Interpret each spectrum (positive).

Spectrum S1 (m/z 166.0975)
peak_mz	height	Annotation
56.050	2
59.061	4
70.065	2
81.045	2
83.060	5	C4H7N2+ loss of C4H5NO
84.960	2
85.076	2
97.076	2
107.060	3
109.076	5	C6H9N2+ loss of C2H3NO
111.092	3
120.081	11
122.071	4	C6H8N3+ loss of C2H4O
123.079	2
124.087	100	C6H10N3+ loss of C2H2O
125.071	7	C6H9N2O+ loss of C2H3N
125.082	27
125.090	6
126.103	2
148.087	4	C8H10N3+ loss of H2O
150.103	5
166.097	28	C8H12N3O+ (precursor)
Ion C8H12N3O+, likely [M+H]+ of C8H11N3O; structure open. (p = 0.90). Retention 424 s.
Possible structures for C8H11N3O [M+H]+ (probability): N-(2,5-dimethylpyrimidin-4-yl)acetamide, CC(=O)Nc1nc(C)ncc1C (in silico) (0.09); CC(=O)Nc1cnc(C)nc1C (in silico) (0.04); CC(=O)Nc1nc(C)cnc1C (in silico) (0.04); not listed (0.83)

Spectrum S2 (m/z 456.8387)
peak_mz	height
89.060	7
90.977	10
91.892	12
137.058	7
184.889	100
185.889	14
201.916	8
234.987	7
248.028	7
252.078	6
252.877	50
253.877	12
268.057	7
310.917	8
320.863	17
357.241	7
Likely inorganic or metal-containing ion. (p = 0.80). Retention 425 s.

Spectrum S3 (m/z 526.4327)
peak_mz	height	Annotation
53.041	6
53.897	5
54.960	6
55.000	7
57.070	10	C4H9+
89.060	100
91.054	8	C7H7+
93.006	7
105.070	21	C8H9+
133.086	57
133.101	60	C10H13+
311.860	10
327.201	28	C14H31O8+
356.351	8
461.759	9
Ion C27H60NO8+, likely [M+NH4]+ of C27H56O8; structure open. A better scan would help confirm this. (p = 0.79). Retention 425 s.
Possible structures for C27H56O8 [M+NH4]+ (probability): CCCCCCCCCCCCCOCCOCCOCCOCCOCCOCCOCCO (0.14); CCCCCCCCCCCC(C)OCCOCCOCCOCCOCCOCCOCCO (in silico) (0.07); not listed (0.79)

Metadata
Organism: Homo sapiens
Instrument: Q Exactive
Study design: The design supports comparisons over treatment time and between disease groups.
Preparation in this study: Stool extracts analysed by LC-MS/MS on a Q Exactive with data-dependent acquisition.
Material: feces
Clinical group: inflammatory bowel disease
Time: week 0
Dataset: Untargeted Metabolomics Samples UCSD
